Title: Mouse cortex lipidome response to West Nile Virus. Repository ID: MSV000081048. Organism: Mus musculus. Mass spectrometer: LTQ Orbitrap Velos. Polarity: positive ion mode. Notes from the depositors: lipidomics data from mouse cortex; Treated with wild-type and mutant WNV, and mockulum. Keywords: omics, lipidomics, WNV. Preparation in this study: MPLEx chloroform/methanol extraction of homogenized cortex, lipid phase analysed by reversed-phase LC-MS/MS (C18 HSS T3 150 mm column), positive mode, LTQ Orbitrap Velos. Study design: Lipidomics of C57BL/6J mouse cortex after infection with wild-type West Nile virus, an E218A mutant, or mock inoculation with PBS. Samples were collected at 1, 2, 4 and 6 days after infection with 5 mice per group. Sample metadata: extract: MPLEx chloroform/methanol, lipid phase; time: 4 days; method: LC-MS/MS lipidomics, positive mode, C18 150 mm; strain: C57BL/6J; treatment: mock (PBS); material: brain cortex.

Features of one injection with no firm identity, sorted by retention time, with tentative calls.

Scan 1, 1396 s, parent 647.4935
220.1304	100 C11H19NNaO2+
223.1174	78 C9H19O6+
206.1148	77 C10H17NNaO2+
194.1149	72 C9H17NNaO2+
180.0993	38 C8H15NNaO2+
350.2296	35 C18H33NNaO4+
647.4967	30 precursor
318.2400	28 C18H33NNaO2+
320.2558	23 C18H35NNaO2+
365.2405	20 C18H34N2NaO4+
351.2245	19 C17H32N2NaO4+
150.0887	17 C7H13NNaO+
252.1207	8 C11H19NNaO4+
222.1099	7 C10H17NNaO3+
192.0989	7 C9H15NNaO2+
519.3751	6 C28H52N2NaO5+
352.2450	6 C18H35NNaO4+
209.1020	5 C8H17O6+
527.2895	5
224.1257	5 C10H19NNaO3+
151.0966	4 C6H15O4+
Result: Ion formula probably C36H68N2NaO6+.

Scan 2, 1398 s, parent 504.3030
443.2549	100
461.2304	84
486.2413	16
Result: Ion formula probably C23H48NNaO7P+. This scan alone may not settle the call. Much of the strong signal is not assigned to this ion.

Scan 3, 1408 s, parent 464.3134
155.0101	100 C3H8O5P+
310.3099	68 C20H40NO+
292.2991	21 C20H38N+
124.9374	17
98.9842	15 H4O4P+
95.0854	13 C7H11+
171.1376	12 C10H19O2+
464.3115	11 precursor
341.3042	9 C21H41O3+
184.0734	9 C5H15NO4P+
109.1012	8 C8H13+
124.9996	7 C2H6O4P+
97.1014	6 C7H13+
366.3354	6 C23H44NO2+ (loss of H3PO4)
123.1168	6 C9H15+
180.0410	5 C5H11NO4P+
180.9634	5
267.2688	4 C18H35O+
Result: Ion C23H47NO6P+, likely [M+H]+ of C23H46NO6P; structure open. Likely class: Glycerophospholipids.

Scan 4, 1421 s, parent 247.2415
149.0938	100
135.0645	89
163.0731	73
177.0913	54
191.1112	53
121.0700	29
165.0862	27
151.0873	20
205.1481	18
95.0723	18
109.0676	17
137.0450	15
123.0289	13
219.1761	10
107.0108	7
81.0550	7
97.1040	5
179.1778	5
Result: The ion is C18H31+. This scan alone may not settle the call. Much of the strong signal is not assigned to this ion.

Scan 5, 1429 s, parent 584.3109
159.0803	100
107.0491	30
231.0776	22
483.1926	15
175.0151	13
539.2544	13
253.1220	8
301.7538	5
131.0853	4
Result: Losses from the precursor: C2H7N to 539.2544. Fragments with one fitting formula: 107.0491 C7H7O+.

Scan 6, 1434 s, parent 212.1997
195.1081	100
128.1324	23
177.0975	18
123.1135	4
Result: Ion formula probably C13H26NO+. Much of the strong signal is not assigned to this ion.

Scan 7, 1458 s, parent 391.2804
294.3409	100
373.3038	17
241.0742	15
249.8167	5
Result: Ion formula probably C22H40NaO4+. Much of the strong signal is not assigned to this ion.

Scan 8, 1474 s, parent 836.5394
651.5522	100 C40H75O6+
818.5077	14 C46H75O10P+•
749.5771	13
695.5931	7
738.5880	6
Result: The ion is C46H79NO10P+. Likely class: Glycerophospholipids. This scan alone may not settle the call.

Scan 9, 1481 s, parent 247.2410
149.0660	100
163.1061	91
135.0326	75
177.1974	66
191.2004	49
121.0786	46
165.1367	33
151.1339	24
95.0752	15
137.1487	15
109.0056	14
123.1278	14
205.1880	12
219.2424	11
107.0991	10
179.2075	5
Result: The ion is C18H31+. This scan alone may not settle the call. Much of the strong signal is not assigned to this ion.

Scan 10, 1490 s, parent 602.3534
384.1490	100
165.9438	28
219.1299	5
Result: The ion is C34H49N3NaO5+. This scan alone may not settle the call.

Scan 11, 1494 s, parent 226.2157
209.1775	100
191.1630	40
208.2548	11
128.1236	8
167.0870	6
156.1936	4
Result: Ion formula probably C14H28NO+.

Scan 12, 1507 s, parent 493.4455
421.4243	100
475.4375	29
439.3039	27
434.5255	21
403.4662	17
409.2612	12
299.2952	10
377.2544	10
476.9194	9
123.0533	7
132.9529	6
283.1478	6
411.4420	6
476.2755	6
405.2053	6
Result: Formula candidates: C29H57N4O2+ (36% of fragment height). Losses from the precursor: H2O to 475.4375.

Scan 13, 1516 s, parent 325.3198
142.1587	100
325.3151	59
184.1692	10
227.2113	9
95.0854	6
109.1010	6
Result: Formula candidates: C20H41N2O+ (97% of fragment height). If right, neutral C20H40N2O, [M+H]+. If C20H41N2O+: main product ions: 227.2113 C13H27N2O+, 184.1692 C11H22NO+, 142.1587 C9H20N+, 109.1010 C8H13+, 95.0854 C7H11+.

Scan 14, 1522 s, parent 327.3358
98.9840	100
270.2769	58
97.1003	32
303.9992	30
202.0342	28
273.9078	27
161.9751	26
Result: The ion is C20H43N2O+. This scan alone may not settle the call.

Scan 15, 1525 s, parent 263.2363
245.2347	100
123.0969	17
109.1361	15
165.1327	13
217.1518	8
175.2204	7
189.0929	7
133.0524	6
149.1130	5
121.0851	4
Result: The ion is C18H31O+. This scan alone may not settle the call. Much of the strong signal is not assigned to this ion.

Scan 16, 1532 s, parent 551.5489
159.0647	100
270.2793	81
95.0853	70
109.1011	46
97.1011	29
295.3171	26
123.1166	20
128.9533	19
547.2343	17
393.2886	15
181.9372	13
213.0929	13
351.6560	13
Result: Fragments with one fitting formula: 123.1166 C9H15+, 109.1011 C8H13+, 97.1011 C7H13+, 95.0853 C7H11+.

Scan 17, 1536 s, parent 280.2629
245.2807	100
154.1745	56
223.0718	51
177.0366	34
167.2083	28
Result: Ion formula probably C18H34NO+. Much of the strong signal is not assigned to this ion.

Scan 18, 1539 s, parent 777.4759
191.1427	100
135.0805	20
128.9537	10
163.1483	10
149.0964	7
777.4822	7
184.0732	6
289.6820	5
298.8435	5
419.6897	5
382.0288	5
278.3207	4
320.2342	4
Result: Fragments with one fitting formula: 163.1483 C12H19+, 149.0964 C10H13O+, 135.0805 C9H11O+.

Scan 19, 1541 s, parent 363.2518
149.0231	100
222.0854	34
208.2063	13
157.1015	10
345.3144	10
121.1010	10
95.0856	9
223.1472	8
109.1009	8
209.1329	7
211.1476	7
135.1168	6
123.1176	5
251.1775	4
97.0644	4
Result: Fragments with one fitting formula: 157.1015 C12H13+, 135.1168 C10H15+, 121.1010 C9H13+, 109.1009 C8H13+, 95.0856 C7H11+.

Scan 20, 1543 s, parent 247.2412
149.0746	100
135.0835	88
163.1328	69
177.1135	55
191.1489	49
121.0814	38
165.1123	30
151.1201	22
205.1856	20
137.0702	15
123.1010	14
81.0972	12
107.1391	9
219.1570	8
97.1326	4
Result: The ion is C18H31+. This scan alone may not settle the call. Much of the strong signal is not assigned to this ion.

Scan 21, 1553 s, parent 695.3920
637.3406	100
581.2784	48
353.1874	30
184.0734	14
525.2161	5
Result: Formula candidates: C32H59N2O14+ (73% of fragment height).

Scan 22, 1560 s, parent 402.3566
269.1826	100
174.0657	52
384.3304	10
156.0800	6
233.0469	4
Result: The ion is C23H48NO4+. This scan alone may not settle the call. Much of the strong signal is not assigned to this ion.
